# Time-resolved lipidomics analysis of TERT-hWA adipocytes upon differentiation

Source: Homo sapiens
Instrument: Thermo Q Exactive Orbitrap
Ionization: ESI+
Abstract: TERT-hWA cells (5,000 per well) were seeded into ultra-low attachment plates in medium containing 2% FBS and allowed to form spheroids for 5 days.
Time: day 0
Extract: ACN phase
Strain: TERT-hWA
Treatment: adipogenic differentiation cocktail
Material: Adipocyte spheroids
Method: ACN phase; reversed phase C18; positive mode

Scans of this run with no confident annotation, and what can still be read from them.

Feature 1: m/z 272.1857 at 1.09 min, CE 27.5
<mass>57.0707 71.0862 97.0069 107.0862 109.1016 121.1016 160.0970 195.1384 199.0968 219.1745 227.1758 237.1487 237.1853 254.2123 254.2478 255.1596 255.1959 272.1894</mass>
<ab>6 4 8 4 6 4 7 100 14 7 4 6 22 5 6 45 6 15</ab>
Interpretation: C14H26NO4+; most likely C14H22O4 as [M+NH4]+. No structure assigned. The spectrum may be mixed.
Annotated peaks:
- 57.0707 C4H9+
- 71.0862 C5H11+
- 107.0862 C8H11+
- 109.1016 C8H13+
- 121.1016 C9H13+
- 160.0970 C7H14NO3+
- 195.1384 C12H19O2+
- 199.0968 C10H15O4+
- 237.1487 C14H21O3+
- 255.1596 C14H23O4+
- 272.1894 precursor

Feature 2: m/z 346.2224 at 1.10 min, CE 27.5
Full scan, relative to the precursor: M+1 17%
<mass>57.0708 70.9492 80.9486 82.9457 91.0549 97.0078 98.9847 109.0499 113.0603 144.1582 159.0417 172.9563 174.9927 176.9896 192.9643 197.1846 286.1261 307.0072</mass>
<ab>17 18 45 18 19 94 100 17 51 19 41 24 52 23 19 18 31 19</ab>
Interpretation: Fragments with one fitting formula: 113.0603 C6H9O2+, 109.0499 C3H9O4+, 91.0549 C7H7+.

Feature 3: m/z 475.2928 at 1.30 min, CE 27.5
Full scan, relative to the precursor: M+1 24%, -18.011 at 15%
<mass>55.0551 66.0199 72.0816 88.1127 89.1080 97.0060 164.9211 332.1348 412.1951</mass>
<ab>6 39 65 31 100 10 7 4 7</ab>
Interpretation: Fragments with one fitting formula: 89.1080 C4H13N2+, 88.1127 C5H14N+.

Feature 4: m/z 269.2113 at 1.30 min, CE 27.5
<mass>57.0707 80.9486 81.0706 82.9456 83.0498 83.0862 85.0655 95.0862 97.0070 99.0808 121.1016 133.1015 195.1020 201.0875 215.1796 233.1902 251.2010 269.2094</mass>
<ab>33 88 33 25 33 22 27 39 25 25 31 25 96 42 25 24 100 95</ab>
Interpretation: Mass differences fit H2O to 251.2010. Fragments with one fitting formula: 121.1016 C9H13+, 99.0808 C6H11O+, 95.0862 C7H11+, 83.0862 C6H11+, 83.0498 C5H7O+. The spectrum may be mixed.

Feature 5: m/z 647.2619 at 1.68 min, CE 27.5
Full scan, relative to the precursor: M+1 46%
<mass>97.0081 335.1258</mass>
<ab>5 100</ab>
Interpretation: Best ion formula, uncertain: C38H40NaO8+.
Annotated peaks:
- 335.1258 C19H20NaO4+

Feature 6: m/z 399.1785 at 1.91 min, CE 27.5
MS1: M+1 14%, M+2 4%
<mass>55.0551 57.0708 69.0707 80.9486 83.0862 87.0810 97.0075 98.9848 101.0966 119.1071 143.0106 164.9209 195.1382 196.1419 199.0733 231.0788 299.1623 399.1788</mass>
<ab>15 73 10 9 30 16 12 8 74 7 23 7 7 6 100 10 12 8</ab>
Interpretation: Likely Tributyl citrate, CCCCOC(=O)CC(O)(CC(=O)OCCCC)C(=O)OCCCC or a close isomer (C18H32O7, [M+K]+). This ion alone may not settle the call.
Annotated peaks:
- 55.0551 C4H7+
- 57.0708 C4H9+
- 69.0707 C5H9+
- 83.0862 C6H11+
- 87.0810 C5H11O+
- 98.9848 C2H4KO2+
- 101.0966 C6H13O+
- 119.1071 C6H15O2+
- 143.0106 C4H8KO3+
- 195.1382 C12H19O2+
- 199.0733 C8H16KO3+
- 299.1623 C14H28KO4+
- 399.1788 precursor

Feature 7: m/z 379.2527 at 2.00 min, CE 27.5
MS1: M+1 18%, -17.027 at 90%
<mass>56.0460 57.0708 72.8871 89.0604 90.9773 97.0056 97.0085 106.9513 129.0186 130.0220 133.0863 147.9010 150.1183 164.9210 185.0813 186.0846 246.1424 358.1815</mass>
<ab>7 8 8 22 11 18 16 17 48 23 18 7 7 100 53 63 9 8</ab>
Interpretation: Best ion formula, uncertain: C18H36NO7+. The selected precursor is its M+1 isotope peak.

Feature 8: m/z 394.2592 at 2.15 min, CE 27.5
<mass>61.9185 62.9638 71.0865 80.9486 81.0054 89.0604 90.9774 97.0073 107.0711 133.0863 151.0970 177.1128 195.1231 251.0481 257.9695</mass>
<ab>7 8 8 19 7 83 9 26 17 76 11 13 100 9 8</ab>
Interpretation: Best ion formula, uncertain: C22H36NO5+. A better scan would help confirm this. The spectrum may be mixed.
Annotated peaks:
- 71.0865 C5H11+
- 107.0711 C4H11O3+
- 151.0970 C6H15O4+
- 195.1231 C8H19O5+

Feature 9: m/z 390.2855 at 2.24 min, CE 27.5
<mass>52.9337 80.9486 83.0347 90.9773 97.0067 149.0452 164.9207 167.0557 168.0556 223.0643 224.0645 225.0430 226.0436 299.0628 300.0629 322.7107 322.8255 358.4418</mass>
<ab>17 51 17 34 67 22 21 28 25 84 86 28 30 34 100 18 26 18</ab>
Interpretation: Fragments with one fitting formula: 168.0556 C10H6N3+, 149.0452 C5H9O5+. The spectrum may be mixed.

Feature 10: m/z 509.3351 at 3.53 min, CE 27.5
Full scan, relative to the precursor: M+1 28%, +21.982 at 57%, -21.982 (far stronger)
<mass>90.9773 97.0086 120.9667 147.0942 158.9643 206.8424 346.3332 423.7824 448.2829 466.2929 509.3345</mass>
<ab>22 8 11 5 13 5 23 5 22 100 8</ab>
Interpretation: No confident match or formula.

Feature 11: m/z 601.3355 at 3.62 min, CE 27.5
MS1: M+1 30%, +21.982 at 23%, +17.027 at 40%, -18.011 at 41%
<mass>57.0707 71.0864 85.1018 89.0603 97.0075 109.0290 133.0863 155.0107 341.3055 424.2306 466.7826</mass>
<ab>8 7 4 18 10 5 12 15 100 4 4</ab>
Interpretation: Probably LPI 18:0, C27H53O12P, as [M+H]+.
Annotated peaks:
- 57.0707 C4H9+
- 71.0864 C5H11+
- 85.1018 C6H13+
- 89.0603 C4H9O2+
- 109.0290 C6H5O2+
- 133.0863 C6H13O3+
- 155.0107 C3H8O5P+
- 341.3055 C21H41O3+

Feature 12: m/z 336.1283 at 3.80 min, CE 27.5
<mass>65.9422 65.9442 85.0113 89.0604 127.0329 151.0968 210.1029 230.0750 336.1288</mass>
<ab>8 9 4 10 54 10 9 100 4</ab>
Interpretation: Best ion formula, uncertain: C18H18N5S+. The spectrum may be mixed.
Annotated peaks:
- 85.0113 C4H5S+
- 127.0329 C5H7N2S+
- 210.1029 C13H12N3+
- 230.0750 C12H12N3S+
- 336.1288 precursor
Possible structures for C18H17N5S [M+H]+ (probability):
- Cc1nc(N=NC(=NNc2ccccc2)c2ccccc2)sc1C: 0.21
- 2-(3,5-diphenyl-1H-tetrazol-2-yl)-4,5-dimethyl-1,3-thiazole, Cc1nc(N2NC(c3ccccc3)=NN2c2ccccc2)sc1C: 0.17
- not listed: 0.62

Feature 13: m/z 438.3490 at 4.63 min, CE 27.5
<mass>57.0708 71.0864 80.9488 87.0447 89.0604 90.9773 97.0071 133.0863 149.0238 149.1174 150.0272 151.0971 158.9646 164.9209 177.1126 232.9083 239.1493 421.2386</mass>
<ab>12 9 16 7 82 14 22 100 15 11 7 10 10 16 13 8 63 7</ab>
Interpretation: Best ion formula, uncertain: C26H46NO4+. The selected precursor is its M+2 isotope peak. The spectrum may be mixed.

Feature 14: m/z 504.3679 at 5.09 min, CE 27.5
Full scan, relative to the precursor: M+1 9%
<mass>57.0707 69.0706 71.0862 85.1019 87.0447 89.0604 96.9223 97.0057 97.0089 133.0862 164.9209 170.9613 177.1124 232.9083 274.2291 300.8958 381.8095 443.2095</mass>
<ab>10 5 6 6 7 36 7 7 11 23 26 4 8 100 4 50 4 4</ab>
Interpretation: Fragments with one fitting formula: 133.0862 C6H13O3+, 89.0604 C4H9O2+, 87.0447 C4H7O2+, 71.0862 C5H11+.

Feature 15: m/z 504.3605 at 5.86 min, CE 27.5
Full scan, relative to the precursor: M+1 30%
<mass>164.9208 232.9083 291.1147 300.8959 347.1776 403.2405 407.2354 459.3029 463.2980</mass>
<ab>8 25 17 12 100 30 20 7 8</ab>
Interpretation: Tentative formulas, best first: C30H51NO3P+ 0.27.

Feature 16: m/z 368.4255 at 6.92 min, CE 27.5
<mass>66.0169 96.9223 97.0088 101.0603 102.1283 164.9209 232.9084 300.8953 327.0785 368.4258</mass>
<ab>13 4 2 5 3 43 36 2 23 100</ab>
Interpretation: Best ion formula, uncertain: C25H54N+. Some main peaks are unassigned, so the spectrum may be mixed. The spectrum may be mixed.

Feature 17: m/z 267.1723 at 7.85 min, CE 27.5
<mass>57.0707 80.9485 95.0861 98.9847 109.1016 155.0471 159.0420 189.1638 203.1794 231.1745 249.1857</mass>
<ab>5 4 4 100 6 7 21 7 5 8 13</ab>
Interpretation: Likely Tributyl phosphate, CCCCOP(=O)(OCCCC)OCCCC or a close isomer (C12H27O4P, [M+H]+). Class: Organic phosphoric acids and derivatives. The spectrum may be mixed.
Annotated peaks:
- 57.0707 C4H9+
- 95.0861 C7H11+
- 98.9847 H4O4P+
- 109.1016 C8H13+
- 155.0471 C4H12O4P+
Possible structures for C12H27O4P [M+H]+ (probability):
- Tributyl phosphate, CCCCOP(=O)(OCCCC)OCCCC: 0.38
- Triisobutyl phosphate, CC(C)COP(=O)(OCC(C)C)OCC(C)C: 0.04
- not listed: 0.58

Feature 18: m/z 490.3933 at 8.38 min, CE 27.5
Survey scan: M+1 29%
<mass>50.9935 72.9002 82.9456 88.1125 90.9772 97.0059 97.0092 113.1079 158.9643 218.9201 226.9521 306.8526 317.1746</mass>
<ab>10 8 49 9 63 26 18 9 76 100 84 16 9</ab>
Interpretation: Fragments with one fitting formula: 113.1079 C6H13N2+, 88.1125 C5H14N+.

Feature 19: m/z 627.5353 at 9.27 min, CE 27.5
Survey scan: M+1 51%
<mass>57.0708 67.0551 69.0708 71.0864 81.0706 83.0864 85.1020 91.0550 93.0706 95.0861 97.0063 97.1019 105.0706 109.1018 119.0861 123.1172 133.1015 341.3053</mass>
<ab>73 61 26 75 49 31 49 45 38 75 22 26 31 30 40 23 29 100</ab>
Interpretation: Best ion formula, uncertain: C41H71O4+.
Annotated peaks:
- 57.0708 C4H9+
- 67.0551 C5H7+
- 69.0708 C5H9+
- 71.0864 C5H11+
- 81.0706 C6H9+
- 83.0864 C6H11+
- 85.1020 C6H13+
- 91.0550 C7H7+
- 93.0706 C7H9+
- 95.0861 C7H11+
- 97.1019 C7H13+
- 105.0706 C8H9+
- 109.1018 C8H13+
- 119.0861 C9H11+
- 123.1172 C9H15+
- 133.1015 C10H13+
- 341.3053 C21H41O3+

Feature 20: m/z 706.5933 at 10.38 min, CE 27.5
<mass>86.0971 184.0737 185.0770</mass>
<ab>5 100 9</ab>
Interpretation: Best ion formula, uncertain: C39H82N2O6P+. The selected precursor is its M+1 isotope peak. The spectrum may be mixed.

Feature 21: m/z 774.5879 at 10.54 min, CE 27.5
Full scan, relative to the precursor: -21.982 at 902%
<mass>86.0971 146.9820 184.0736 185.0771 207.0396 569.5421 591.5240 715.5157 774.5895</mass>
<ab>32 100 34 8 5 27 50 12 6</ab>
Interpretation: Mass differences fit C3H9N to 715.5157. Fragments with one fitting formula: 86.0971 C5H12N+.

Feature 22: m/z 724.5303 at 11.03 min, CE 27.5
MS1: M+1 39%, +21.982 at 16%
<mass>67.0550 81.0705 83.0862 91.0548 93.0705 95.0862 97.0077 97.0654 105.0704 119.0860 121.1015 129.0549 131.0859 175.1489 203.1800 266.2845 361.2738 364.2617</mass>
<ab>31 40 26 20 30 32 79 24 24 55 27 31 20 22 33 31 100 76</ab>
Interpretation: Best ion formula, uncertain: C41H75NO7P+. Class: Glycerophospholipids.
Annotated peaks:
- 67.0550 C5H7+
- 81.0705 C6H9+
- 83.0862 C6H11+
- 91.0548 C7H7+
- 93.0705 C7H9+
- 95.0862 C7H11+
- 97.0654 C6H9O+
- 105.0704 C8H9+
- 119.0860 C9H11+
- 121.1015 C9H13+
- 129.0549 C6H9O3+
- 131.0859 C10H11+
- 175.1489 C13H19+
- 203.1800 C15H23+
- 266.2845 C18H36N+
- 361.2738 C23H37O3+
- 364.2617 C18H39NO4P+

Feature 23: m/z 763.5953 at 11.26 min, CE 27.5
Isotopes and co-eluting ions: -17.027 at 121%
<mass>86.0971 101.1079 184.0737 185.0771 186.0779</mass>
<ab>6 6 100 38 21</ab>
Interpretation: Best ion formula, uncertain: C41H84N2O8P+.
Annotated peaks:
- 86.0971 C5H12N+
- 101.1079 C5H13N2+
- 184.0737 C5H15NO4P+

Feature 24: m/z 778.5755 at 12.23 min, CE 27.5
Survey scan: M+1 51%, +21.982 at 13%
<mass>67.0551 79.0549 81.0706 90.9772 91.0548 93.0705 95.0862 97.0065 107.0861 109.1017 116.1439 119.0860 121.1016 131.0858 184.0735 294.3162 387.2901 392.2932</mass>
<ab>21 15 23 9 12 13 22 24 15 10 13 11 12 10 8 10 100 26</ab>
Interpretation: Best ion formula, uncertain: C45H81NO7P+. This spectrum alone may not be enough to confirm it.
Annotated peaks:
- 67.0551 C5H7+
- 79.0549 C6H7+
- 81.0706 C6H9+
- 91.0548 C7H7+
- 93.0705 C7H9+
- 95.0862 C7H11+
- 107.0861 C8H11+
- 109.1017 C8H13+
- 116.1439 C7H18N+
- 119.0860 C9H11+
- 121.1016 C9H13+
- 131.0858 C10H11+
- 184.0735 C5H15NO4P+
- 294.3162 C20H40N+
- 387.2901 C25H39O3+
- 392.2932 C20H43NO4P+

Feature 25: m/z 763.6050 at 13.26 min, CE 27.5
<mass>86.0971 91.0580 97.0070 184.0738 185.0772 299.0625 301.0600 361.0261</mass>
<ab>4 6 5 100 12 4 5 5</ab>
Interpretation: Probably PC 34:0, C42H84NO8P, as [M+H]+. The selected precursor is its M+1 isotope peak. The spectrum may be mixed.
